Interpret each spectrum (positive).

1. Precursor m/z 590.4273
strong (>30%): 89.0598 133.0860 291.2316 [C19H31O2+]
medium (5-30%): 85.1011 [C6H13+] 87.0442 [C4H7O2+] 121.0648 [C8H9O+] 147.0807 [C10H11O+] 165.0909 [C10H13O2+] 177.1118 247.2060 [C17H27O+] 447.2596 [C22H39O9+ loss of C9H21N] 573.3977 [C31H57O9+ loss of NH3]
weak (<5%): 80.9480 90.9765 131.0705 144.0926 149.0960 209.1170 [C12H17O3+] 261.8750 292.2337 447.3498 [C28H47O4+ loss of C3H13NO5] 456.1959 461.1691
[M+NH4]+ of C31H56O9; a weak lead is CCCCCCCCCc1ccc(OCCOCCOCCOCCOCCOCCOCCOCCO)cc1 or something close to it. Class: Phenol ethers. Confidence 0.52. tR 2.4 min.
Chance of each structure for C31H56O9 [M+NH4]+: CCCCCCCCCc1ccc(OCCOCCOCCOCCOCCOCCOCCOCCO)cc1, p=0.30; CCCCCCC(C)(C)c1ccc(OCCOCCOCCOCCOCCOCCOCCOCCO)cc1, p=0.20; none of these, p=0.50

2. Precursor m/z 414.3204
strong (>30%): 89.0598 121.0648 [C8H9O+] 165.0910 [C10H13O2+] 271.1538 [C14H23O5+ loss of C9H21N]
medium (5-30%): 85.1014 [C6H13+] 90.9766 93.0701 [C7H9+] 133.0860 177.1118 209.1170 [C12H17O3+] 272.1568 291.2303 345.2372 397.2939 [C23H41O5+ loss of NH3]
weak (<5%): 80.9480 82.9449 122.0681 123.8758 147.0807 149.0961 162.9980 166.0943 183.1015 247.2056
Ion C23H44NO5+, likely [M+NH4]+ of C23H40O5; structure open. Confidence 0.98. tR 2.4 min.
Chance of each structure for C23H40O5 [M+NH4]+: CCCCCCC(C)(C)c1ccc(OCCOCCOCCOCCO)cc1, p=0.30; none of these, p=0.70

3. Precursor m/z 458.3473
strong (>30%): 89.0598 121.0648 [C8H9O+] 133.0860 165.0912 [C10H13O2+] 315.1801 [C16H27O6+ loss of C9H21N]
medium (5-30%): 85.1013 [C6H13+] 90.9766 93.0700 [C7H9+] 147.0805 [C10H11O+] 166.0943 177.1120 209.1176 [C12H17O3+] 247.2060 [C17H27O+] 291.2317 316.1834 441.3203 [C25H45O6+ loss of NH3] 442.3241
weak (<5%): 75.9527 87.0440 128.9536 141.0860 149.0960 [C10H13O+] 162.9989 227.1282 [C12H19O4+] 245.7813 257.0655
[M+NH4]+ of C25H44O6; a weak lead is CCCCCCCCCc1ccc(OCCOCCOCCOCCOCCO)cc1 or something close to it. Confidence 0.51. tR 2.4 min.
Chance of each structure for C25H44O6 [M+NH4]+: CCCCCCC(C)(C)c1ccc(OCCOCCOCCOCCOCCO)cc1, p=0.28; CCCCCCCCCc1ccc(OCCOCCOCCOCCOCCO)cc1, p=0.14; none of these, p=0.58

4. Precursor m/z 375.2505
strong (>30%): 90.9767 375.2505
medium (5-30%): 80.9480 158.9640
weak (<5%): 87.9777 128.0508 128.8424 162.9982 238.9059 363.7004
Composition C21H36NaO4+; not identified further. Another ion of the same compound would help confirm this. tR 2.4 min.

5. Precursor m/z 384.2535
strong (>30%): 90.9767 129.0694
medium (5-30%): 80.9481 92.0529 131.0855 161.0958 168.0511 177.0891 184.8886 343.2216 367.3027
Not annotated. tR 2.4 min.

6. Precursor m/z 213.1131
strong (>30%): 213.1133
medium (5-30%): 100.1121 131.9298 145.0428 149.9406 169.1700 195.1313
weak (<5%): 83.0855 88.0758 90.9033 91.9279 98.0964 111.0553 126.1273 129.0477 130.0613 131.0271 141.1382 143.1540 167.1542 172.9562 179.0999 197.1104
Tentative composition C12H13N4+. Another ion of the same compound would help confirm this. tR 2.4 min.

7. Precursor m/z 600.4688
strong (>30%): 89.0598 [C4H9O2+] 133.0859 [C6H13O3+]
medium (5-30%): 85.1013 [C6H13+] 177.1121 [C8H17O4+]
weak (<5%): 87.0441 [C4H7O2+] 90.9765 117.0911 138.9920 184.8880 415.2550 447.3454 588.4549 588.7811
Likely Polidocanol, CCCCCCCCCCCCOCCOCCOCCOCCOCCOCCOCCOCCOCCO or a close isomer (C30H62O10, [M+NH4]+). Class: Organooxygen compounds. Confidence 0.85. tR 2.5 min.
Chance of each structure for C30H62O10 [M+NH4]+: Polidocanol, CCCCCCCCCCCCOCCOCCOCCOCCOCCOCCOCCOCCOCCO, p=0.85; none of these, p=0.15

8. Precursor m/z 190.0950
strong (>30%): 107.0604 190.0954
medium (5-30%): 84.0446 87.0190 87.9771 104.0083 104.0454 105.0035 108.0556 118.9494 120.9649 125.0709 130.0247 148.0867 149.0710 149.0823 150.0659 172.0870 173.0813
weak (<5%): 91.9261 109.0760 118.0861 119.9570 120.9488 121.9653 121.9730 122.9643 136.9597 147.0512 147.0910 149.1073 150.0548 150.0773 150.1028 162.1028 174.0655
Not annotated. tR 2.5 min.

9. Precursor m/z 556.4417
strong (>30%): 89.0598 [C4H9O2+] 133.0859 [C6H13O3+]
medium (5-30%): 85.1013 [C6H13+] 90.9768 177.1126 [C8H17O4+]
weak (<5%): 80.9480 87.0441 [C4H7O2+] 90.0627 116.0969 117.0910 134.0888 184.8882 221.1385 327.2020 371.2291 539.4152
[M+NH4]+ of C28H58O9; a weak lead is Octaethylene glycol monododecyl ether, CCCCCCCCCCCCOCCOCCOCCOCCOCCOCCOCCOCCO or something close to it. Confidence 0.56. tR 2.5 min.
Chance of each structure for C28H58O9 [M+NH4]+: Octaethylene glycol monododecyl ether, CCCCCCCCCCCCOCCOCCOCCOCCOCCOCCOCCOCCO, p=0.56; none of these, p=0.44

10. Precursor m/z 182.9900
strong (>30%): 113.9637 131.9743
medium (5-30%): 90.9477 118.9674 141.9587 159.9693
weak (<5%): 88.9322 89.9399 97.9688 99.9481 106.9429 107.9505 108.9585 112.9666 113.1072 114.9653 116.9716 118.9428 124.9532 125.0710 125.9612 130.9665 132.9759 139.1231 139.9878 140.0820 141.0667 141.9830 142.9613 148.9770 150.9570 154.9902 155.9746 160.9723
Reads as inorganic or metal-containing ion. Confidence 0.80. tR 2.5 min.

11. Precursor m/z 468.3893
strong (>30%): 89.0598 133.0859
medium (5-30%): 85.1015 [C6H13+] 177.1121 257.2473 [C16H33O2+] 283.1747 [C12H27O7+ loss of C12H27N] 379.3143 451.3626 [C24H51O7+ loss of NH3]
weak (<5%): 76.8921 76.9156 80.9482 87.0442 90.0631 90.9768 107.0705 128.1526 134.0887 169.1947 178.1143 184.8891 195.1226 239.1501 407.3386 447.3463 452.3659
Ion C24H54NO7+, likely [M+NH4]+ of C24H50O7; structure open. Class: Organooxygen compounds. Confidence 0.82. tR 2.5 min.
Chance of each structure for C24H50O7 [M+NH4]+: Hexaethylene glycol monododecyl ether, CCCCCCCCCCCCOCCOCCOCCOCCOCCOCCO, p=0.20; CCCCCCCCCCC(C)OCCOCCOCCOCCOCCOCCO (in silico), p=0.05; none of these, p=0.75

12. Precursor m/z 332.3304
strong (>30%): 91.0543 [C7H7+] 332.3309 [C23H42N+ (precursor)]
medium (5-30%): 240.2686 [C16H34N+ loss of C7H8]
weak (<5%): 85.1012 89.0597 92.0576 128.9530 151.0963 162.9073 171.0141 184.8882 228.8764 241.2721 266.8744 268.8465 268.8708 284.8838 286.8595 286.8843 291.8651 309.8750
Likely Benzyl-dimethyl-tetradecylammonium, CCCCCCCCCCCCCC[N+](C)(C)Cc1ccccc1 or a close isomer (C23H42N, [M]+). Confidence 0.83. tR 2.5 min.
Chance of each structure for C23H42N [M]+: Benzyl-dimethyl-tetradecylammonium, CCCCCCCCCCCCCC[N+](C)(C)Cc1ccccc1, p=0.46; none of these, p=0.54

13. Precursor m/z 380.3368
strong (>30%): 89.0598 133.0859 195.1227 [C8H19O5+ loss of C12H27N] 363.3127 [C20H43O5+ loss of NH3]
medium (5-30%): 85.1012 [C6H13+] 107.0703 [C4H11O3+] 129.0479 145.0427 151.0965 [C6H15O4+] 177.1119 184.8886 196.1260 364.3134 365.2979
weak (<5%): 80.9482 90.0629 90.9768 97.1011 [C7H13+] 113.1322 131.0270 134.0891 162.9976 190.9025 257.2480 335.9024 347.2859
Likely 3,6,9,12-Tetraoxatetracosan-1-ol, CCCCCCCCCCCCOCCOCCOCCOCCO or a close isomer (C20H42O5, [M+NH4]+). Class: Organooxygen compounds. Confidence 0.80. tR 2.5 min.
Chance of each structure for C20H42O5 [M+NH4]+: 3,6,9,12-Tetraoxatetracosan-1-ol, CCCCCCCCCCCCOCCOCCOCCOCCO, p=0.80; 2-[2-[2-[2-(3-methylundecoxy)ethoxy]ethoxy]ethoxy]ethanol, CCCCCCCCC(C)CCOCCOCCOCCOCCO, p=0.06; none of these, p=0.14

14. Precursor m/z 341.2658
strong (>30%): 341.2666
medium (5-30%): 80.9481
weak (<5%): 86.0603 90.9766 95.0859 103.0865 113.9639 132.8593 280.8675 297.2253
Composition C18H38NaO4+; not identified further. Another ion of the same compound would help confirm this. tR 2.5 min.

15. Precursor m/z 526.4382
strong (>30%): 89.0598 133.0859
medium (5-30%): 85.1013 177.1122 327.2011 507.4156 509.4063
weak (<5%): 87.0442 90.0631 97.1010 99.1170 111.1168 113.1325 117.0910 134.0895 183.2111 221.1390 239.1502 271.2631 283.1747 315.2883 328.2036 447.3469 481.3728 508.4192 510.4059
Unassigned. tR 2.5 min.

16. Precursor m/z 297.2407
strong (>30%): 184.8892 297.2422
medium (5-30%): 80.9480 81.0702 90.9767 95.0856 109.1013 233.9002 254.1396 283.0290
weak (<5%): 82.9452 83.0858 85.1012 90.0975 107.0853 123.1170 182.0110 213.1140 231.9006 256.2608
No annotation. tR 2.5 min.

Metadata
Acquired on: Q Exactive
Run type: blank
Title: ONR MouseStudy
Keywords: Sleep Disruption
Accession: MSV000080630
